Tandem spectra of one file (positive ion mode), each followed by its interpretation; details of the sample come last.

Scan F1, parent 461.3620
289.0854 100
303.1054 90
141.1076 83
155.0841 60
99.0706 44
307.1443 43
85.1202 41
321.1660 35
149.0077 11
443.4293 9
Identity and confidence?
Tentative composition C29H49O4+. Another ion of the same compound would help confirm this. Some main peaks are unassigned, so the spectrum may be mixed. RT 33.6 min.

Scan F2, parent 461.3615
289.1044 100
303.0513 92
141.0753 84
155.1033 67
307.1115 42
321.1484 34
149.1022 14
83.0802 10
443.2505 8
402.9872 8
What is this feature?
Tentative composition C29H49O4+. Another ion of the same compound would help confirm this. Some main peaks are unassigned, so the spectrum may be mixed. RT 34.0 min.

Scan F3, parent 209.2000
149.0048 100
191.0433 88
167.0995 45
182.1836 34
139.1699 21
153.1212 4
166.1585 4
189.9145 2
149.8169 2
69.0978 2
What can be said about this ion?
Reads as siloxane background ion. This scan alone may not settle the call. RT 33.7 min.

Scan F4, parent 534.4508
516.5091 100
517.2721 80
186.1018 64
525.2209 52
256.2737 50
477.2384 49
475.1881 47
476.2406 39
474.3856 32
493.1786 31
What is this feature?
Tentative composition C33H60NO4+. This scan alone may not settle the call. Some main peaks are unassigned, so the spectrum may be mixed. RT 33.8 min.

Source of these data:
Acquired on: LTQ Velos ETD
Run type: pooled QC
Method: LC-MS/MS lipidomics, positive mode
Project: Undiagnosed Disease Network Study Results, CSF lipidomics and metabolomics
